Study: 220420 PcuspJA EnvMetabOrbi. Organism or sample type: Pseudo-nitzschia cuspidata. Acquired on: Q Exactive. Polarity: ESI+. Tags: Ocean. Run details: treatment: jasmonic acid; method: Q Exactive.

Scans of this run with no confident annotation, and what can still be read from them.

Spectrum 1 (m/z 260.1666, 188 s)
127.056=100%; 123.081=83%; 121.101=43%; 243.140=29%; 163.112=17% (C11H15O+ (C5H7NO lost)); 185.098=9%; 225.130=9%; 260.165=7% (precursor); 105.035=5%; 167.087=4%; 145.101=4%; 181.123=2%; 124.084=2%
Best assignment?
Ion formula probably C16H22NO2+. (p = 0.65)

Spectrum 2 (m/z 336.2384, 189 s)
115.076=100% (C6H11O2+); 97.065=50% (C6H9O+); 123.081=21%; 101.060=19% (C5H9O2+); 97.101=9% (C7H13+); 95.086=8% (C7H11+); 141.091=8% (C8H13O2+); 120.081=7%; 155.107=6% (C9H15O2+); 169.086=5% (C9H13O3+); 137.096=5%; 86.097=5%; 125.060=5% (C7H9O2+); 121.101=5%; 139.075=5% (C8H11O2+); 111.044=4% (C6H7O2+); 99.080=4% (C6H11O+); 135.117=4% (C10H15+); 183.102=4%; 181.123=4%; 99.044=3%; 81.070=3%
What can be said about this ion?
C16H34NO6+; most likely C16H30O6 as [M+NH4]+. No structure assigned. (p = 0.76)

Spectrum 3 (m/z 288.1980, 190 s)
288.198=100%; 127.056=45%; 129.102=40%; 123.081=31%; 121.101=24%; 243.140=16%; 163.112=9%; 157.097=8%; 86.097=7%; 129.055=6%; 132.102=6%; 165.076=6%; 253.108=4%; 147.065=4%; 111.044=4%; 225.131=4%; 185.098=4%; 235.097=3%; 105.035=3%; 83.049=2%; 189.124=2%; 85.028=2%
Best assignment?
Mass differences fit C2H7N to 243.140. By mass alone: 163.112 C11H15O+, 132.102 C6H14NO2+, 111.044 C6H7O2+, 86.097 C5H12N+.

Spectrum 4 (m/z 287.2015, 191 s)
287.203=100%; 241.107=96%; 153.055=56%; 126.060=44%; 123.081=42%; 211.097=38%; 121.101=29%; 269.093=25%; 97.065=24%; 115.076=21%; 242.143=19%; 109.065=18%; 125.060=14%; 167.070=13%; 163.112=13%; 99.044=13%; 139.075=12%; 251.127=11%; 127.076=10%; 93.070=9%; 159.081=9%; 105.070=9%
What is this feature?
Mass differences fit C2H7N to 242.143. By mass alone: 163.112 C11H15O+, 139.075 C8H11O2+, 127.076 C7H11O2+, 125.060 C7H9O2+, 115.076 C6H11O2+, 109.065 C7H9O+, 105.070 C8H9+, 99.044 C5H7O2+, 97.065 C6H9O+, 93.070 C7H9+.

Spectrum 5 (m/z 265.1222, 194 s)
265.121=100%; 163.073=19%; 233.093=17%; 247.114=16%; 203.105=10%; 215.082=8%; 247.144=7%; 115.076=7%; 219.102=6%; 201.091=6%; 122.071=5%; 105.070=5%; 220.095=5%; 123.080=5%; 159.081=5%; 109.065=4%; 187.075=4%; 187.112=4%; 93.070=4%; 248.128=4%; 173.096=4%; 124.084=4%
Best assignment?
Mass differences fit C6H6 to 187.075. By mass alone: 173.096 C12H13O+, 122.071 C6H8N3+, 115.076 C6H11O2+, 105.070 C8H9+, 93.070 C7H9+.

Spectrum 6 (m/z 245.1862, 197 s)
86.097=100% (C5H12N+); 169.086=14%; 109.065=11% (C7H9O+); 101.060=9% (C5H9O2+); 245.187=7% (precursor); 123.081=6%; 132.102=4% (C6H14NO2+); 151.076=4%; 97.065=3%; 199.180=2%; 121.101=2%; 107.086=2%; 81.070=2%
What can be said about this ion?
Tentatively Leucylleucine, CC(C)CC(N)C(=O)NC(CC(C)C)C(=O)O or a related isomer (C12H24N2O3, [M+H]+). Likely class: Carboxylic acids and derivatives. (p = 0.67)

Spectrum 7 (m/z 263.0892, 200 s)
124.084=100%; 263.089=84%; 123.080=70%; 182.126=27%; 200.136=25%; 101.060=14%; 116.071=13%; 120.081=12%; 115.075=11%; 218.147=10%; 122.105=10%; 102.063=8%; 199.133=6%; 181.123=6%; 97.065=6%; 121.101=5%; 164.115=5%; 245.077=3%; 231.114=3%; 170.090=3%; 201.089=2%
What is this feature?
By mass alone: 120.081 C8H10N+, 116.071 C5H10NO2+, 115.075 C6H11O2+, 101.060 C5H9O2+, 97.065 C6H9O+.

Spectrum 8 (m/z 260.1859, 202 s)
109.101=100% (C8H13+); 137.096=95%; 123.081=66%; 179.107=65% (C11H15O2+ (C2H11NO2 lost)); 97.065=64% (C6H9O+); 165.091=52% (C10H13O2+ (C3H13NO2 lost)); 169.086=48%; 95.086=46% (C7H11+); 109.065=42% (C7H9O+); 225.112=39%; 207.102=33%; 139.075=32% (C8H11O2+); 183.102=31% (C10H15O3+ (C3H11NO lost)); 121.101=29%; 147.081=26% (C10H11O+); 155.107=26% (C9H15O2+); 185.082=24%; 119.086=22% (C9H11+); 111.080=20% (C7H11O+); 151.076=19%; 161.097=19% (C11H13O+ (C2H13NO3 lost)); 113.060=18% (C6H9O2+)
Best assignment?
C13H26NO4+; most likely C13H22O4 as [M+NH4]+. No structure assigned. (p = 0.81)

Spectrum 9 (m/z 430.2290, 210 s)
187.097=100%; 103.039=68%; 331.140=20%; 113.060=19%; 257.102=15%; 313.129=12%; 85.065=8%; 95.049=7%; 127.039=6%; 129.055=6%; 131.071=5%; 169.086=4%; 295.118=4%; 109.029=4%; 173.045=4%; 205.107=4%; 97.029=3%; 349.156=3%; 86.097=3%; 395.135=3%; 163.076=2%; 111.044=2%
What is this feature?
By mass alone: 131.071 C6H11O3+, 129.055 C6H9O3+, 127.039 C6H7O3+, 113.060 C6H9O2+, 103.039 C4H7O3+, 95.049 C6H7O+, 85.065 C5H9O+. Tentative formulas, best first: C17H36NO11+, score 0.42.

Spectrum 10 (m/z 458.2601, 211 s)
187.097=100% (C9H15O4+); 103.039=51% (C4H7O3+); 331.143=21%; 113.060=21% (C6H9O2+); 86.096=20%; 257.102=15%; 405.118=13%; 377.123=11%; 313.129=9%; 458.255=9% (precursor); 423.125=8%; 359.112=7%; 232.155=7% (C11H22NO4+); 95.049=7% (C6H7O+); 387.146=6%; 131.071=6% (C6H11O3+); 395.132=6%; 316.352=6%; 171.149=6%; 441.135=6%; 394.206=5%; 303.122=5%
Which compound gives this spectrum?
Ion formula probably C19H40NO11+. (p = 0.51)

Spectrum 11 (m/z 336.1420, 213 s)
318.132=100% (C15H21NNaO5+ (H2O lost)); 115.076=13% (C6H11O2+); 120.081=12% (C8H10N+); 143.118=9%; 97.065=5% (C6H9O+); 101.060=5% (C5H9O2+); 152.032=4% (C5H7NNaO3+); 123.080=4%; 336.146=4% (precursor); 171.113=4%; 86.097=4%; 233.165=3%; 109.065=3%; 166.087=3%; 125.060=3%; 290.136=3%; 169.086=2%; 97.101=2%; 191.120=2%; 173.118=2%
Best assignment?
Tentatively CC(=CCNC(CCC(=O)O)C(=O)O)CCC=C(C)C(=O)O (C15H23NO6, [M+Na]+). Likely class: Carboxylic acids and derivatives. This ion alone may not settle the call. (p = 0.62)

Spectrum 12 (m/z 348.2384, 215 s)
97.065=100% (C6H9O+); 169.086=97% (C9H13O3+); 153.091=96% (C9H13O2+); 267.159=68% (C15H23O4+ (C2H11NO2 lost)); 115.075=65% (C6H11O2+); 123.080=65%; 109.065=64% (C7H9O+); 111.081=62% (C7H11O+); 209.118=55%; 139.076=47% (C8H11O2+); 211.133=43%; 99.044=42% (C5H7O2+); 171.102=42% (C9H15O3+); 155.107=40% (C9H15O2+); 93.070=38% (C7H9+); 113.060=38% (C6H9O2+); 151.076=38% (C9H11O2+); 137.096=37%; 249.149=37% (C15H21O3+ (C2H13NO3 lost)); 129.055=36% (C6H9O3+); 191.107=36% (C12H15O2+); 249.113=35%
What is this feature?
Ion formula probably C17H34NO6+. (p = 0.66)

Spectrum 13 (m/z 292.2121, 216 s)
211.133=100% (C12H19O3+ (C2H11NO2 lost)); 193.122=73% (C12H17O2+ (C2H13NO3 lost)); 239.128=47%; 97.065=43% (C6H9O+); 169.086=41%; 123.081=41%; 153.091=40% (C9H13O2+); 111.080=39% (C7H11O+); 101.060=37% (C5H9O2+); 115.075=37% (C6H11O2+); 151.112=36% (C10H15O+); 257.138=35%; 109.065=32% (C7H9O+); 113.060=29% (C6H9O2+); 221.117=27%; 175.112=27% (C12H15O+); 183.102=26%; 95.086=26% (C7H11+); 93.070=26% (C7H9+); 229.144=25% (C12H21O4+ (C2H9NO lost)); 127.075=24% (C7H11O2+); 111.044=24% (C6H7O2+)
Annotation?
Ion formula probably C14H30NO5+. (p = 0.65)

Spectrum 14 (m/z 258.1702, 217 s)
177.091=100% (C11H13O2+ (C2H11NO2 lost)); 117.070=40% (C9H9+); 145.065=23% (C10H9O+); 223.133=23% (C13H19O3+ (H2O + NH3 lost)); 205.122=15% (C13H17O2+ (2 H2O + NH3 lost)); 173.060=15%; 119.086=14% (C9H11+); 163.076=13% (C10H11O2+ (C3H13NO2 lost)); 223.098=13%; 205.086=12%; 226.108=11%; 138.091=10%; 181.099=10%; 85.028=9% (C4H5O2+); 208.097=9%; 258.169=9% (precursor); 179.107=8% (C11H15O2+ (C2H9NO2 lost)); 147.080=7% (C10H11O+); 149.096=7% (C10H13O+); 105.070=7% (C8H9+); 241.109=6%; 195.102=6% (C11H15O3+ (C2H9NO lost))
What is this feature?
C13H24NO4+; most likely C13H20O4 as [M+NH4]+. No structure assigned. (p = 0.83)

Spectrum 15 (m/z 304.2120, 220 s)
127.075=100% (C7H11O2+); 169.086=71%; 185.117=50% (C10H17O3+); 139.112=47% (C9H15O+); 165.091=46% (C10H13O2+); 269.138=45%; 101.060=41% (C5H9O2+); 103.039=41% (C4H7O3+); 167.107=37% (C10H15O2+); 121.101=35%; 109.065=31% (C7H9O+); 111.044=29% (C6H7O2+); 251.128=26%; 287.149=24%; 123.080=24%; 157.123=19% (C9H17O2+); 205.123=18% (C13H17O2+ (C2H13NO3 lost)); 125.060=18% (C7H9O2+); 183.102=17%; 223.133=13% (C13H19O3+ (C2H11NO2 lost)); 187.112=13% (C13H15O+); 97.065=11% (C6H9O+)
What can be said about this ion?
Ion formula probably C15H30NO5+. (p = 0.64)

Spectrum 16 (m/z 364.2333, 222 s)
169.086=100% (C9H13O3+); 115.076=65% (C6H11O2+); 97.065=60% (C6H9O+); 123.080=54%; 101.060=50% (C5H9O2+); 227.128=41%; 99.044=32% (C5H7O2+); 109.065=28% (C7H9O+); 111.081=24% (C7H11O+); 137.096=17%; 245.139=16% (C12H21O5+); 283.153=15%; 139.076=15% (C8H11O2+); 225.113=14%; 95.086=13% (C7H11+); 131.070=12% (C6H11O3+); 155.107=12% (C9H15O2+); 265.144=11% (C15H21O4+ (C2H13NO3 lost)); 141.091=11% (C8H13O2+); 153.092=10% (C9H13O2+); 207.102=10%; 107.086=10% (C8H11+)
What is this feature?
C17H34NO7+; most likely C17H30O7 as [M+NH4]+. No structure assigned. (p = 0.89)

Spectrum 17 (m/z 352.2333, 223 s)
97.065=100% (C6H9O+); 101.060=89% (C5H9O2+); 99.044=78% (C5H7O2+); 123.081=70%; 131.070=58% (C6H11O3+); 95.086=53% (C7H11+); 85.029=50% (C4H5O2+); 141.091=40% (C8H13O2+); 125.060=26% (C7H9O2+); 111.081=24% (C7H11O+); 113.060=24% (C6H9O2+); 225.111=22%; 139.076=21% (C8H11O2+); 115.075=21% (C6H11O2+); 79.055=19% (C6H7+); 113.096=17% (C7H13O+); 99.081=17% (C6H11O+); 167.070=17% (C9H11O3+); 83.049=16% (C5H7O+); 165.091=15% (C10H13O2+); 147.080=15% (C10H11O+); 334.129=14%
Annotation?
Ion formula probably C16H34NO7+. (p = 0.57)

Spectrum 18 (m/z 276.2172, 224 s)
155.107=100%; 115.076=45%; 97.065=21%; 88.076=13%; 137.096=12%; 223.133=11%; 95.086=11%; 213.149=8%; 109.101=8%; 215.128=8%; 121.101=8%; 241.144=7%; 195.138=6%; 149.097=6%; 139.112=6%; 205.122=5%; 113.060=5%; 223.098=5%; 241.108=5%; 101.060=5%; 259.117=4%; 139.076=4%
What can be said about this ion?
Ion formula probably C14H30NO4+. This spectrum alone may not be enough to confirm it.

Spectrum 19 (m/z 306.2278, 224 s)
115.075=100% (C6H11O2+); 97.065=99% (C6H9O+); 113.060=55% (C6H9O2+); 207.138=35% (C13H19O2+ (C2H13NO3 lost)); 225.148=27% (C13H21O3+ (C2H11NO2 lost)); 169.122=22%; 125.096=15% (C8H13O+); 123.081=15%; 101.060=14% (C5H9O2+); 274.035=13%; 111.081=12% (C7H11O+); 131.070=12% (C6H11O3+); 243.159=11% (C13H23O4+ (C2H9NO lost)); 161.132=11% (C12H17+); 99.044=11% (C5H7O2+); 95.086=11% (C7H11+); 137.096=10%; 121.102=9%; 153.091=8% (C9H13O2+); 225.114=8%; 179.106=8%; 93.070=8% (C7H9+)
Identity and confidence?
C15H32NO5+; most likely C15H28O5 as [M+NH4]+. No structure assigned. (p = 0.77)

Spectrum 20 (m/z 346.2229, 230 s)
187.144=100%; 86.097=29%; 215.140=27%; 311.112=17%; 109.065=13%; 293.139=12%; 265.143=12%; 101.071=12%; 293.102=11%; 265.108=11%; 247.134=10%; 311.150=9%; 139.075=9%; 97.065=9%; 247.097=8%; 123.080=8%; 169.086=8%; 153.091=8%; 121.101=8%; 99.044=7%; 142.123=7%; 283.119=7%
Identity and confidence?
Composition C17H32NO6+; not identified further. This ion alone may not settle the call. Some main peaks are unassigned, so the spectrum may be mixed.

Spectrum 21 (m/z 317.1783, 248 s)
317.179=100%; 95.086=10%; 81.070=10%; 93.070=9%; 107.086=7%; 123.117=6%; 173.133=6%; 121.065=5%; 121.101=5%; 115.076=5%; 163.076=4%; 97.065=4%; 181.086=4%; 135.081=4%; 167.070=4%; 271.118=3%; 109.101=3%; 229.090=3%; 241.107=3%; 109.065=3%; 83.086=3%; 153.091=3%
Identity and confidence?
By mass alone: 173.133 C13H17+, 153.091 C9H13O2+, 123.117 C9H15+, 115.076 C6H11O2+, 109.101 C8H13+, 109.065 C7H9O+, 107.086 C8H11+, 97.065 C6H9O+, 95.086 C7H11+, 93.070 C7H9+, 83.086 C6H11+, 81.070 C6H9+. Tentative formulas, best first: C16H29O4S+, score 0.31.

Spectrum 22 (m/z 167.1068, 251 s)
85.065=100% (C5H9O+ (C5H6O lost)); 84.960=86%; 109.065=48% (C7H9O+ (C3H6O lost)); 107.086=35% (C8H11+ (C2H4O2 lost)); 167.107=25% (precursor); 121.101=25%; 125.096=21% (C8H13O+ (C2H2O lost)); 149.096=18% (C10H13O+ (H2O lost)); 93.070=14% (C7H9+ (C3H6O2 lost)); 81.070=14% (C6H9+ (C4H6O2 lost)); 102.970=13%; 79.055=13% (C6H7+ (C4H8O2 lost)); 131.086=12% (C10H11+ (2 H2O lost)); 123.081=12%; 139.112=11% (C9H15O+ (CO lost)); 95.086=8% (C7H11+ (C3H4O2 lost)); 125.060=7% (C7H9O2+ (C3H6 lost)); 91.054=7% (C7H7+ (C3H8O2 lost)); 107.049=6% (C7H7O+ (C3H8O lost)); 105.070=5% (C8H9+ (C2H6O2 lost)); 97.065=5% (C6H9O+ (C4H6O lost)); 121.065=5% (C8H9O+ (C2H6O lost))
What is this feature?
C10H15O2+; most likely C10H14O2 as [M+H]+. No structure assigned. (p = 0.82)
